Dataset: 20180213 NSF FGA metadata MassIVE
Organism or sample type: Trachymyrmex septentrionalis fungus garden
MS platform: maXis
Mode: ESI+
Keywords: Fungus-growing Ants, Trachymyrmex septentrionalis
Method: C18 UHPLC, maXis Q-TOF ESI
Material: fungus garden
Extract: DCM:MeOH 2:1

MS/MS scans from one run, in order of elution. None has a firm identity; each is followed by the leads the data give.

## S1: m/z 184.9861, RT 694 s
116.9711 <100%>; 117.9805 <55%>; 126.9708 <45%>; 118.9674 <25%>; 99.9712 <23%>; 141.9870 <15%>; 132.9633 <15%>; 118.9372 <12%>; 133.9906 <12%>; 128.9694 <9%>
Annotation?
Reads as inorganic or metal-containing ion.

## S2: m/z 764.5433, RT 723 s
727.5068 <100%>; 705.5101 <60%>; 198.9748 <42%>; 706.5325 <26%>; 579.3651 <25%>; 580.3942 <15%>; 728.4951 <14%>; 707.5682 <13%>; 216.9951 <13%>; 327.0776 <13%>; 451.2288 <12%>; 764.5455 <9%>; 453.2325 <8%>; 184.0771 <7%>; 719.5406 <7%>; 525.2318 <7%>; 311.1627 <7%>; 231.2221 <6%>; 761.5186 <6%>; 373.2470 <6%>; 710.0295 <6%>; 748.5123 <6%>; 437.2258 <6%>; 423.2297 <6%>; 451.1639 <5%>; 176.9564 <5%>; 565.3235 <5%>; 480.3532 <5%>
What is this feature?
A weak lead: PS 34:0, C40H78NO10P, [M+H]+.

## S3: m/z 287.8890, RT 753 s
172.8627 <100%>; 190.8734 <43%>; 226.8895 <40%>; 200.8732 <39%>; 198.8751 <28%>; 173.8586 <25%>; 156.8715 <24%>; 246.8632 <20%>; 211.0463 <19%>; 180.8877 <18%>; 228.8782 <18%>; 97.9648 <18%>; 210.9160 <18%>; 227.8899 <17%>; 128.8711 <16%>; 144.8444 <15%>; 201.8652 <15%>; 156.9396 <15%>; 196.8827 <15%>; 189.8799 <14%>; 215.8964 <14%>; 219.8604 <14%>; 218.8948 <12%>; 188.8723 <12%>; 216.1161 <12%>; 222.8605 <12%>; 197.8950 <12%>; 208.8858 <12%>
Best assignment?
Ion formula probably C4H5Cl2KNO5S+. Much of the strong signal is not assigned to this ion.

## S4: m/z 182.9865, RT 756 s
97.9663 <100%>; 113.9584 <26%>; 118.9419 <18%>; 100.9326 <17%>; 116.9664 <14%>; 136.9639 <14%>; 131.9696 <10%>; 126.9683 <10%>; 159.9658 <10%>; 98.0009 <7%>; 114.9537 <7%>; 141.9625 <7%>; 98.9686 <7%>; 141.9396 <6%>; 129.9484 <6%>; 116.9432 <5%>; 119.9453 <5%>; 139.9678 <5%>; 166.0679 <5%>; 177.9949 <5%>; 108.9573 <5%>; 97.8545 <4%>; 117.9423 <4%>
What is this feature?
Reads as inorganic or metal-containing ion. This scan alone may not settle the call.

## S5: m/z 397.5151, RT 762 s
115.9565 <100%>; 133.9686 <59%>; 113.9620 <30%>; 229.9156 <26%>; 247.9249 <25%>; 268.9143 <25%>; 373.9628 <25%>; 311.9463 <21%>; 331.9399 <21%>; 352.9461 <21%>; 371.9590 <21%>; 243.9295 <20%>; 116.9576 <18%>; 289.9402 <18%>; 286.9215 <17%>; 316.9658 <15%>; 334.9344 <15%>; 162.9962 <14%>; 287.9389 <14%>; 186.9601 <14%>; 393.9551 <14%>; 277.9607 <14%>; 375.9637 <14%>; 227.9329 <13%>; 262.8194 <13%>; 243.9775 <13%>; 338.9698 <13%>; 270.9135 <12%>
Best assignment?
Reads as inorganic or metal-containing ion. This scan alone may not settle the call.

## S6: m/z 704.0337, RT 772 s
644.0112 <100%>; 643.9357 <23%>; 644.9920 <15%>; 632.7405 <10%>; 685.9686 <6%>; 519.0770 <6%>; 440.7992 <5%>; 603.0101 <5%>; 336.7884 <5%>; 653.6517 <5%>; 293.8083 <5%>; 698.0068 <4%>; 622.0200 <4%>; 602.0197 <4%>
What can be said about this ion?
Ion formula probably C28H18NO21+.

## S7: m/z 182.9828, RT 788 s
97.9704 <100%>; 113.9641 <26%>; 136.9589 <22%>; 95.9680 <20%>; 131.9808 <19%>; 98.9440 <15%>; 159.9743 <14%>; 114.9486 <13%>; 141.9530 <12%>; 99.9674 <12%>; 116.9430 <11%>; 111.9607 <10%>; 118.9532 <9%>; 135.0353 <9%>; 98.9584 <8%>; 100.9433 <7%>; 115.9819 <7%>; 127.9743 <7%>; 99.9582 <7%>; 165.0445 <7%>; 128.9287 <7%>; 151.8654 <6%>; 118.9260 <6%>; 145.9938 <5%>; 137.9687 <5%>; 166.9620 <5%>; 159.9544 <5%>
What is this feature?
Reads as inorganic or metal-containing ion. This scan alone may not settle the call.
